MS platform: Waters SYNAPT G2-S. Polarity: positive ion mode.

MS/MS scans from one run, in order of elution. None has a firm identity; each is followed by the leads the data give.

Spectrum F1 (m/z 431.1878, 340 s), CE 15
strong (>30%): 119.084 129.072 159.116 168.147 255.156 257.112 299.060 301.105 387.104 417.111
Precursor loses C6H8O6 to 255.156. No confident formula. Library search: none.

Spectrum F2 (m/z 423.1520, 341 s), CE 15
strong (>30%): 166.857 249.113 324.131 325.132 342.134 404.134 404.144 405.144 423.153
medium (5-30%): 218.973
Ion formula probably C19H26NaO9+. What was isolated is the M+2 isotope of that ion.

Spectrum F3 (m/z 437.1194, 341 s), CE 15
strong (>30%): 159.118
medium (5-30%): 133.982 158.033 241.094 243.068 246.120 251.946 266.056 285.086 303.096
Small ions: 159.118 C12H15+. No confident formula. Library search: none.

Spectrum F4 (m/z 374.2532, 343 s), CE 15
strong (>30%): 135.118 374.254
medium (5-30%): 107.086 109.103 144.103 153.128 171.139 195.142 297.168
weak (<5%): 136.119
Likely formula C19H35NO6 ([M+H]+, ion C19H36NO6+). This scan alone may not settle the call. (p = 0.75).
Fragment ions: 107.086 C8H11+; 144.103 C7H14NO2+; 153.128 C10H17O+; 171.139 C10H19O2+; 297.168 C16H25O5+ (loss of C3H11NO); 374.254 C19H36NO6+ (precursor)

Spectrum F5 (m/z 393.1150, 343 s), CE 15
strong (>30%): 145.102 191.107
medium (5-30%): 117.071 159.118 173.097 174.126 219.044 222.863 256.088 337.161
Small ions: 145.102 C11H13+, 117.071 C9H9+. No confident formula. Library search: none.

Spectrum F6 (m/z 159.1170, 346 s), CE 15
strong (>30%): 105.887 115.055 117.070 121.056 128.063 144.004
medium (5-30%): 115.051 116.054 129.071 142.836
Ion formula probably C12H15+. Much of the strong signal is not assigned to this ion.

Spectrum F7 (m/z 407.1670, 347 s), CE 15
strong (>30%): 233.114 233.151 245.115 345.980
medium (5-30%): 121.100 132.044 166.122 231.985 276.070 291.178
Ion formula probably C19H28NaO8+. This ion alone may not settle the call. (p = 0.84).
Fragment ions: 233.114 C12H18NaO3+ (loss of C7H10O5); 233.151 C13H22NaO2+ (loss of C6H6O6); 245.115 C13H18NaO3+ (loss of C6H10O5)

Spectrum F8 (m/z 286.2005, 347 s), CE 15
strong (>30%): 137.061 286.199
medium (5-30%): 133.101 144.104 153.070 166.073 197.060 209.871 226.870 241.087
Ion formula probably C15H28NO4+. (p = 0.50).
Fragment ions: 133.101 C10H13+ (loss of C5H15NO4); 137.061 C8H9O2+ (loss of C7H19NO2); 153.070 C12H9+ (loss of C3H19NO4); 286.199 C15H28NO4+ (precursor)

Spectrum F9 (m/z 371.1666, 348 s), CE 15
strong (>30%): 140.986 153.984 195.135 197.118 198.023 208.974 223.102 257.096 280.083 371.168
Ion formula C16H28NaO8+; adduct and structure open. This scan alone may not settle the call. Much of the strong signal is not assigned to this ion.

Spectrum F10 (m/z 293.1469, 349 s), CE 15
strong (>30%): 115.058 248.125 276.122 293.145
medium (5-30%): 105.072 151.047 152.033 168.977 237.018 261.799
Ion formula C13H22N2NaO4+; adduct and structure open. This scan alone may not settle the call. Much of the strong signal is not assigned to this ion.

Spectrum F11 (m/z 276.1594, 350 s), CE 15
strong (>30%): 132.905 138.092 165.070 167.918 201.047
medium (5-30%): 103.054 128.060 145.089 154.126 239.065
Ion formula probably C16H22NO3+. Much of the strong signal is not assigned to this ion.

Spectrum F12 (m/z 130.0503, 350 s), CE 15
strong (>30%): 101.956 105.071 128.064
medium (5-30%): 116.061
Ion formula probably C5H8NO3+. This scan alone may not settle the call. Much of the strong signal is not assigned to this ion.

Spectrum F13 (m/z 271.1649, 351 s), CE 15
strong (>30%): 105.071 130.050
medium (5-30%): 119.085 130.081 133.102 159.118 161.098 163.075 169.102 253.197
Likely formula C13H22N2O4 ([M+H]+, ion C13H23N2O4+). Class: Carboxylic acids and derivatives. This scan alone may not settle the call. (p = 0.72).
Fragment ions: 105.071 C8H9+ (loss of C5H14N2O4); 119.085 C9H11+ (loss of C4H12N2O4); 130.050 C5H8NO3+ (loss of C8H15NO); 133.102 C10H13+ (loss of C3H10N2O4); 159.118 C12H15+ (loss of CH8N2O4); 163.075 C10H11O2+ (loss of C3H12N2O2)

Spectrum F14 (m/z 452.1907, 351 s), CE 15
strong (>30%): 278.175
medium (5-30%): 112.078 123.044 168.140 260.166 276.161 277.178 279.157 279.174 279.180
Likely formula C22H29NO9 ([M+H]+, ion C22H30NO9+). Class: Organooxygen compounds. This scan alone may not settle the call. (p = 0.85).
Fragment ions: 123.044 C7H7O2+; 260.166 C16H22NO2+ (loss of C6H8O7); 276.161 C16H22NO3+ (loss of C6H8O6); 277.178 C17H25O3+ (loss of C5H5NO6); 278.175 C16H24NO3+ (loss of C6H6O6); 279.157 C16H23O4+ (loss of C6H7NO5); 279.174 C20H23O+ (loss of C2H7NO8)

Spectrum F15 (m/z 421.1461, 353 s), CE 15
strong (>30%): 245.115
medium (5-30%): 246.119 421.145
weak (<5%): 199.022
Likely formula C19H26O9 ([M+Na]+, ion C19H26NaO9+). (p = 0.80).
Fragment ions: 245.115 C13H18NaO3+ (loss of C6H8O6); 421.145 C19H26NaO9+ (precursor)

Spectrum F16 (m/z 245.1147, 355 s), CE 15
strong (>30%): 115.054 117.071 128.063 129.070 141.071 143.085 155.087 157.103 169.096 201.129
Ion formula probably C13H18NaO3+. (p = 0.56).
Fragment ions: 115.054 C9H7+ (loss of C4H11NaO3); 117.071 C9H9+ (loss of C4H9NaO3); 129.070 C10H9+ (loss of C3H9NaO3); 141.071 C11H9+ (loss of C2H9NaO3); 143.085 C11H11+ (loss of C2H7NaO3); 155.087 C12H11+ (loss of CH7NaO3)

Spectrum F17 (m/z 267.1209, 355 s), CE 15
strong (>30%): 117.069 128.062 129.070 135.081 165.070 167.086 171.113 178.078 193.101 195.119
Ion formula probably C14H19O5+. This scan alone may not settle the call. Much of the strong signal is not assigned to this ion.

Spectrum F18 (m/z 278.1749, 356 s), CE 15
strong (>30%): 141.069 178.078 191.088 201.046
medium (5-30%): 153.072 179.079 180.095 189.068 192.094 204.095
Ion formula probably C16H24NO3+. Much of the strong signal is not assigned to this ion.

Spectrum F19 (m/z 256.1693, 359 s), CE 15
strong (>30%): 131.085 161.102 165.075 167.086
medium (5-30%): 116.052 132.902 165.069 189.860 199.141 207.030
Ion formula probably C17H22NO+. Much of the strong signal is not assigned to this ion.

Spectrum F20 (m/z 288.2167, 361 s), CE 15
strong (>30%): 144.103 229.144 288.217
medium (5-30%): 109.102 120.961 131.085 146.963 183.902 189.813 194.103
Ion formula probably C15H30NO4+. Much of the strong signal is not assigned to this ion.

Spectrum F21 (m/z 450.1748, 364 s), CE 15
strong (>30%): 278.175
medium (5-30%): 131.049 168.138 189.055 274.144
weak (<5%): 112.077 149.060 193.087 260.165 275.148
Ion formula probably C22H28NO9+. This scan alone may not settle the call. (p = 0.79).
Fragment ions: 131.049 C9H7O+; 168.138 C10H18NO+; 189.055 C11H9O3+; 274.144 C16H20NO3+ (loss of C6H8O6); 278.175 C16H24NO3+ (loss of C6H4O6)

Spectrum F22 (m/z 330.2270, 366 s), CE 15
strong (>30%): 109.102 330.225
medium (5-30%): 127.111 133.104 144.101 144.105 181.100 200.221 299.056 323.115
Ion formula probably C17H32NO5+. This scan alone may not settle the call.

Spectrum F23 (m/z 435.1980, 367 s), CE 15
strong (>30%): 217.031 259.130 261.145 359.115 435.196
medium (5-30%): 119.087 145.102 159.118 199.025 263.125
Small ions: 145.102 C11H13+. No confident formula. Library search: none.

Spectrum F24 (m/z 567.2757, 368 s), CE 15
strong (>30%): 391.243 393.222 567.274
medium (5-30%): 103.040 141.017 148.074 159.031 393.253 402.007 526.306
Precursor loses C6H8O6 to 391.243. No confident formula. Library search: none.

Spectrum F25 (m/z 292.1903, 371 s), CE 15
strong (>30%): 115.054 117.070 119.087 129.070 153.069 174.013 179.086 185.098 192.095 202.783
Ion formula probably C17H26NO3+. Much of the strong signal is not assigned to this ion.

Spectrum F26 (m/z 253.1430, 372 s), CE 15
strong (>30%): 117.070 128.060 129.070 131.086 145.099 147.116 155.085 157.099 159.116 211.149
Ion formula probably C14H21O4+. (p = 0.71).
Fragment ions: 117.070 C9H9+ (loss of C5H12O4); 129.070 C10H9+ (loss of C4H12O4); 131.086 C10H11+ (loss of C4H10O4); 147.116 C11H15+ (loss of C3H6O4); 155.085 C12H11+ (loss of C2H10O4); 159.116 C12H15+ (loss of C2H6O4)

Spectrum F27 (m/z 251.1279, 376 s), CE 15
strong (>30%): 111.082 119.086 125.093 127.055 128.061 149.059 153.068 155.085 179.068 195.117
Ion formula C14H19O4+; adduct and structure open. Much of the strong signal is not assigned to this ion.

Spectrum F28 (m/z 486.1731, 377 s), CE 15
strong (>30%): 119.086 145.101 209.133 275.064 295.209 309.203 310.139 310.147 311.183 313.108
Likely formula C23H29NO9 ([M+Na]+, ion C23H29NNaO9+). This ion alone may not settle the call. (p = 0.80).
Fragment ions: 119.086 C9H11+; 145.101 C11H13+; 209.133 C16H17+; 311.183 C17H27O5+ (loss of C6H2NNaO4); 313.108 C18H17O5+ (loss of C5H12NNaO4)

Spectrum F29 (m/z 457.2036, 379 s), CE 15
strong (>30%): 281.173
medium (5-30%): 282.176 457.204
Reads as metal adduct ion. (p = 0.64)

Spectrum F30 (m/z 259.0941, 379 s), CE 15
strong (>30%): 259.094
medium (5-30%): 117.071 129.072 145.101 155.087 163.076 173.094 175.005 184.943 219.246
Ion formula C13H16NaO4+; adduct and structure open. This ion alone may not settle the call.

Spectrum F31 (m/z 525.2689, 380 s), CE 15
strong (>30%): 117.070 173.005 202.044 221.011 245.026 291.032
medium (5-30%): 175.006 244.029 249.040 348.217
Ion formula probably C27H41O10+. This scan alone may not settle the call. Much of the strong signal is not assigned to this ion.

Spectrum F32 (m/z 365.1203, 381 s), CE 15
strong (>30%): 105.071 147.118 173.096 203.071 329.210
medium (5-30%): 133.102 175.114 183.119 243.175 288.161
Small ions: 133.102 C10H13+, 105.071 C8H9+. No confident formula. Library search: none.

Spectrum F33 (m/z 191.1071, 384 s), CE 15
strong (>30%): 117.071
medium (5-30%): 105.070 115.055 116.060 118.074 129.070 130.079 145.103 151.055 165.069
Ion formula C12H15O2+; adduct and structure open. This scan alone may not settle the call. (p = 0.96).
Structure candidates for C12H14O2 [M+H]+, most likely first: Ligustilide, CCCC=C1OC(=O)C2=C1CCC=C2, p=41%; 3-but-1-enyl-4,5-dihydro-3H-2-benzofuran-1-one, CCC=CC1OC(=O)C2=C1CCC=C2, p=8%; CCC1CC12OC(=O)C1=C2CCC=C1, p=3%; something else, p=48%
Fragment ions: 105.070 C8H9+ (loss of C4H6O2); 115.055 C9H7+ (loss of C3H8O2); 117.071 C9H9+ (loss of C3H6O2); 129.070 C10H9+ (loss of C2H6O2); 145.103 C11H13+ (loss of CH2O2)

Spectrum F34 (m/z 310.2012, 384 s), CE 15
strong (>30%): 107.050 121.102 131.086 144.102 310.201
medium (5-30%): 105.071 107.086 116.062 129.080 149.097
Tentatively the lipid CAR 10:3 (C17H27NO4, [M+H]+). (p = 0.54).
Fragment ions: 105.071 C8H9+; 107.050 C7H7O+; 107.086 C8H11+; 121.102 C9H13+ (loss of C8H15NO4); 131.086 C10H11+ (loss of C7H17NO4); 144.102 C7H14NO2+ (loss of C10H14O2); 149.097 C10H13O+ (loss of C7H15NO3); 310.201 C17H28NO4+ (precursor)
